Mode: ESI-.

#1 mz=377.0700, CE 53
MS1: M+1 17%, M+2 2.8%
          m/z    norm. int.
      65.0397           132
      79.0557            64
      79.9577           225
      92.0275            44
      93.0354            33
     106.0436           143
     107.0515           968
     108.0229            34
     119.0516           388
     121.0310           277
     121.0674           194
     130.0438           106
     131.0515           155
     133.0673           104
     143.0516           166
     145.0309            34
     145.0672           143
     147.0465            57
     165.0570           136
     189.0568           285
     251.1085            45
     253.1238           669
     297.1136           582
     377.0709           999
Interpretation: Likely formula C18H18O7S ([M-H]-, ion C18H17O7S-). Retention time: 91 s.

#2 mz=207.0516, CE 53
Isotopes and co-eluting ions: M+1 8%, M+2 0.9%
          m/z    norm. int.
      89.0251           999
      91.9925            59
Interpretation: Tentative composition C7H11O7-. This scan alone may not settle the call. Confidence 0.81. Retention time: 104 s.
Peak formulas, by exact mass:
  89.0251 C3H5O3- loss of C4H6O4

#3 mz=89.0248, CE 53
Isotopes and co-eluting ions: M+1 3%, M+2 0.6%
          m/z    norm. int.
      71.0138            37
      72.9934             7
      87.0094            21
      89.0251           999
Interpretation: Likely formula C3H6O3 ([M-H]-, ion C3H5O3-). Confidence 0.84. Retention time: 91 s.
Peak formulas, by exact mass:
  89.0251 C3H5O3- (precursor)
  72.9934 C2HO3- loss of CH4
  71.0138 C3H3O2- loss of H2O
Chance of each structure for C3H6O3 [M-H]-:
  0.24 Lactic acid, CC(O)C(=O)O
  0.08 1,1-dihydroxypropan-2-one, CC(=O)C(O)O
  0.06 Dihydroxyacetone, O=C(CO)CO
  0.05 prop-2-ene-1,1,2-triol, C=C(O)C(O)O
  0.04 3,3-dihydroxypropanal, O=CCC(O)O
  0.53 none of these

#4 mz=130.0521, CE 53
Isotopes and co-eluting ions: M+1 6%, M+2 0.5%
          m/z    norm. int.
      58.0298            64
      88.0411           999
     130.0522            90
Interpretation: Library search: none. No formula scored well. Neutral losses: C2H2O to 88.0411. Fragments with one fitting formula: 58.0298 C2H4NO-. Retention time: 94 s.

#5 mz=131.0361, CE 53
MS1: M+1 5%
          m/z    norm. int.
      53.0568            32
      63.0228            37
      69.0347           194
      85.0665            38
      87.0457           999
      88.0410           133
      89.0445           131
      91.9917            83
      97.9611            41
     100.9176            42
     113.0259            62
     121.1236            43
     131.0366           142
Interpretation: Tentative composition C6H3N4-. The call may need more than this one scan. Retention time: 94 s.

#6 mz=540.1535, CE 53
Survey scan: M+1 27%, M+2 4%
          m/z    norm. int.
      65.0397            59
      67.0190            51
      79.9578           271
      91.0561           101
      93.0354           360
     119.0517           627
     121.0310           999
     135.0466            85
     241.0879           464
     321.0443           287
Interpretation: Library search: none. No formula scored well. Fragments with one fitting formula: 67.0190 C4H3O-, 65.0397 C5H5-. Retention time: 101 s.

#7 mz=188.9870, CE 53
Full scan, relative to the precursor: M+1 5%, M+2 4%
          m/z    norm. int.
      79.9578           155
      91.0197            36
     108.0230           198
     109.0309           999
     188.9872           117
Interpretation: Likely formula C6H6O5S ([M-H]-, ion C6H5O5S-). Retention time: 91 s.

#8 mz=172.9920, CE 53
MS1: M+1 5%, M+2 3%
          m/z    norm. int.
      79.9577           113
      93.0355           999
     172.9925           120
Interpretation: Likely formula C6H6O4S ([M-H]-, ion C6H5O4S-). Confidence 0.87. Retention time: 91 s.
Peak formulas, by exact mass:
  172.9925 C6H5O4S- (precursor)
  93.0355 C6H5O- loss of SO3
Chance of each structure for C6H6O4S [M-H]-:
  0.20 O-phenolsulfonic acid, O=S(=O)(O)c1ccccc1O
  0.18 Phenylsulfate, O=S(=O)(O)Oc1ccccc1
  0.09 Phenolsulfonic acid, O=S(=O)(O)c1ccc(O)cc1
  0.09 m-Phenolsulfonic acid, O=S(=O)(O)c1cccc(O)c1
  0.08 4-oxocyclohexa-1,5-diene-1-sulfonic acid, O=C1C=CC(S(=O)(=O)O)=CC1
  0.36 none of these

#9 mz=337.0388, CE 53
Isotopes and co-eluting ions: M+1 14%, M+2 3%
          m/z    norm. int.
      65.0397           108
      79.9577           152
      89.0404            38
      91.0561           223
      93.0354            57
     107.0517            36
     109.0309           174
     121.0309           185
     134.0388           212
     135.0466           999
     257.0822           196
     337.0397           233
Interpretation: Likely formula C15H14O7S ([M-H]-, ion C15H13O7S-). Retention time: 98 s.

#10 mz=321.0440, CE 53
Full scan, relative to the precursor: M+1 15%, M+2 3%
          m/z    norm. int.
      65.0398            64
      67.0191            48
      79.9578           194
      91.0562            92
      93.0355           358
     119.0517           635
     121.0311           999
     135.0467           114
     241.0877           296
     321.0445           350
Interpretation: Ion formula C15H13O6S-; adduct and structure open. Retention time: 97 s.

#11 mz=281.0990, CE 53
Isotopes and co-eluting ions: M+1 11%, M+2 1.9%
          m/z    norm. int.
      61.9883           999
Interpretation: Ion formula C9H17N2O8-; adduct and structure open. This scan alone may not settle the call. Confidence 0.91. Retention time: 101 s.

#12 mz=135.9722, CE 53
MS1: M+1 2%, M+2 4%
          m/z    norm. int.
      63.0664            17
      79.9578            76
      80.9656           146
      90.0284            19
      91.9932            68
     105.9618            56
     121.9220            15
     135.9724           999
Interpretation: Reads as inorganic or metal-containing ion. This scan alone may not settle the call. Confidence 0.78. Retention time: 107 s.

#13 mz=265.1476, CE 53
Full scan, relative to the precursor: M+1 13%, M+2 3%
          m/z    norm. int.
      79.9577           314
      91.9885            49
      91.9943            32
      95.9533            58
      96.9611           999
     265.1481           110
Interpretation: Tentative composition C12H25O4S-. Class: Organic sulfuric acids and derivatives. This scan alone may not settle the call. Confidence 0.69. Retention time: 88 s.
Peak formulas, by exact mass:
  265.1481 C12H25O4S- (precursor)
  96.9611 HO4S- loss of C12H24
Chance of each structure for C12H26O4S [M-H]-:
  0.19 Dodecyl sulfate, CCCCCCCCCCCCOS(=O)(=O)O
  0.81 none of these

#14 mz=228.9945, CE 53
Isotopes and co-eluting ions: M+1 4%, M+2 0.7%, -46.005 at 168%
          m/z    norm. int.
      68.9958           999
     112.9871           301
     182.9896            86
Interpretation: Tentative composition C4H3F6O4-. Confidence 0.84. Retention time: 97 s.
Peak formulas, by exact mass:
  182.9896 C3HF6O2- loss of CH2O2
  68.9958 CF3- loss of C3H3F3O4

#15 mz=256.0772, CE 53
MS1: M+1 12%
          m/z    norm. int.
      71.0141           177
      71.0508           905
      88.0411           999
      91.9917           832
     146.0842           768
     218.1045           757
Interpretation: Likely pantothenic acid, CC(C)(CO)C(O)C(=O)NCCC(=O)O (C9H17NO5, [M+Cl]-). What was isolated is the M+2 isotope of that ion. Confidence 0.80. Retention time: 104 s.

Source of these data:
Organism: Mus musculus
Acquired on: Thermo Q Exactive Orbitrap
Preparation in this study: Duodenal content extracted with acetone/acetonitrile/methanol with amino acid internal standards; HILIC (ZIC-HILIC) LC-MS/MS on Q Exactive Orbitrap, polarity switching, data-dependent MS2; QC-based normalization.
Dose: 3 µg per mouse
Material: duodenum intestinal content
Treatment: intracerebroventricular leptin
Time: 4 h after injection
This injection: sample source: Intestinal content
Title: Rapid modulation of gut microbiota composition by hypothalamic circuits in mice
